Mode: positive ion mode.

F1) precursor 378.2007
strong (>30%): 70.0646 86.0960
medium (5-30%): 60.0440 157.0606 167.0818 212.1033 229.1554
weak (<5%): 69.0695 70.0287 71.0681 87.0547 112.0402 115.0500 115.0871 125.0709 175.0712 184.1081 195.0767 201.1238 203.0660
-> Low-mass fragments fit 167.0818 C8H11N2O2+, 157.0606 C6H9N2O3+, 86.0960 C5H12N+, 70.0646 C4H8N+, 60.0440 C2H6NO+. Possible markers: 86.0960 (leucine or isoleucine immonium), 70.0646 (proline immonium). No formula scored well. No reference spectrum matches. tR 500 s.

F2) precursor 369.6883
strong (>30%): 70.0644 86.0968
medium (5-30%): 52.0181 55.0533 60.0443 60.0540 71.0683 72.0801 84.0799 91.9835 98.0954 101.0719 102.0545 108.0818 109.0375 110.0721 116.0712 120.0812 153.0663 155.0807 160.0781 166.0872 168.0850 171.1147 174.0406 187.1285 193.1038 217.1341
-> Low-mass fragments fit 153.0663 C7H9N2O2+, 120.0812 C8H10N+, 116.0712 C5H10NO2+, 102.0545 C4H8NO2+, 86.0968 C5H12N+, 60.0443 C2H6NO+, 52.0181 C3H2N+. Possible markers: 120.0812 (phenylalanine immonium), 86.0968 (leucine or isoleucine immonium). No formula scored well. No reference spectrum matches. tR 501 s.

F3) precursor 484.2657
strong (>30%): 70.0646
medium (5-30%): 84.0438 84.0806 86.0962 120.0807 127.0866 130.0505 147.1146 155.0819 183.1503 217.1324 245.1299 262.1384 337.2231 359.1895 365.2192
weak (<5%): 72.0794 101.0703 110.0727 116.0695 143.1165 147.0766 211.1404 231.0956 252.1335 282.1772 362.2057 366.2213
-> Low-mass fragments fit 155.0819 C7H11N2O2+, 127.0866 C6H11N2O+, 120.0807 C8H10N+, 86.0962 C5H12N+, 84.0806 C5H10N+, 84.0438 C4H6NO+, 70.0646 C4H8N+. Possible markers: 120.0807 (phenylalanine immonium), 86.0962 (leucine or isoleucine immonium), 70.0646 (proline immonium). No formula scored well. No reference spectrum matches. tR 501 s.

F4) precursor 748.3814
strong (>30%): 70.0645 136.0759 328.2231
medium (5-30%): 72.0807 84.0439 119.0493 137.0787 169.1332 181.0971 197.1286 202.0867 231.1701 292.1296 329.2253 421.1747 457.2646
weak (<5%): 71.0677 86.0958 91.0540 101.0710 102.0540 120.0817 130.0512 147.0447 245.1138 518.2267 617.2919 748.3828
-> Low-mass fragments fit 136.0759 C8H10NO+, 84.0439 C4H6NO+, 72.0807 C4H10N+. Possible markers: 136.0759 (tyrosine immonium), 84.0439 (glutamate or glutamine fragment). No formula scored well. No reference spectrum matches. tR 502 s.

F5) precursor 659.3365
strong (>30%): 70.0646 [C4H8N+] 245.1131 [C10H17N2O5+]
medium (5-30%): 72.0799 [C4H10N+] 86.0964 [C5H12N+] 120.0818 143.1174 [C7H15N2O+] 217.1329 [C13H17N2O+] 246.1166 268.1679 387.2382 489.2331 [C24H33N4O7+ loss of C8H14N2O2] 657.3182
weak (<5%): 55.0539 71.0677 84.0431 110.0716 115.0855 141.1028 [C7H13N2O+] 155.0805 171.1113 227.1010 229.1553 316.1652 392.1835 490.2371 560.2777 659.3303
-> Likely CC(NC(=O)C(N)C(C)C)C(=O)N1CCCC1C(=O)NC(Cc1ccccc1)C(=O)N1CCCC1C(=O)NC(CCC(=O)O)C(=O)O or a close isomer (C32H46N6O9, [M+H]+). Likely class: Carboxylic acids and derivatives. tR 502 s.
Possible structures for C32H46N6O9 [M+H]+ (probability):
CC(NC(=O)C(N)C(C)C)C(=O)N1CCCC1C(=O)NC(Cc1ccccc1)C(=O)N1CCCC1C(=O)NC(CCC(=O)O)C(=O)O: 0.71
not listed: 0.29

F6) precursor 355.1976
strong (>30%): 70.0647 [C4H8N+] 72.0795
medium (5-30%): 55.0533 [C4H7+] 56.0486 [C3H6N+] 69.0582 71.0692 73.0272 81.0434 83.0596 [C4H7N2+] 84.0486 86.0966 [C5H12N+] 93.0463 95.0490 [C6H7O+] 107.0531 110.0692 111.0559 [C5H7N2O+] 111.0638 116.0705 [C5H10NO2+] 120.0830 132.0879 142.9997 162.1058 165.1384 [C10H17N2+ loss of C6H10N2O5] 169.1336 [C9H17N2O+ loss of C7H10N2O4] 171.0569 197.1289 [C10H17N2O2+ loss of C6H10N2O3] 231.1206 317.1422
-> Tentative composition C16H27N4O5+. tR 502 s.

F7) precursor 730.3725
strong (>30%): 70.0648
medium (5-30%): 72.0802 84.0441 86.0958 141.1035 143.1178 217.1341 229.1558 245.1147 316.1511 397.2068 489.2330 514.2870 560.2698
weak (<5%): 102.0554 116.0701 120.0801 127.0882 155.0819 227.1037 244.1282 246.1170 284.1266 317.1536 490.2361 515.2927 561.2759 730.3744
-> Low-mass fragments fit 143.1178 C7H15N2O+, 84.0441 C4H6NO+, 72.0802 C4H10N+, 70.0648 C4H8N+. Possible markers: 70.0648 (proline immonium). Formula candidates: C32H57N3NaO14+ 0.18. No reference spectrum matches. tR 504 s.

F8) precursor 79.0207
strong (>30%): 63.9973 79.0204 [C2H7OS+ (precursor)]
medium (5-30%): 46.9941 [CH3S+ loss of CH4O] 48.9730 61.0103 [C2H5S+ loss of H2O]
weak (<5%): 60.4801 62.0207 62.9884
-> Likely Dimethyl sulfoxide, C[S+](C)[O-] (C2H6OS, [M+H]+). tR 504 s.
Possible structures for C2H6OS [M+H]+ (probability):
Dimethyl sulfoxide, C[S+](C)[O-]: 0.78
not listed: 0.22

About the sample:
Source: Pseudomonas aeruginosa
Mass spectrometer: timsTOF Pro
Extract: methanol
Strain: isolate ESP083
Medium: LB medium
Material: bacterial cell pellet
Method: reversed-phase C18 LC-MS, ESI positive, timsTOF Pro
Time: grown to OD600 about 2
Dataset: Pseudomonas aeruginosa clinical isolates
Keywords: Pseudomonas aeruginosa
Repository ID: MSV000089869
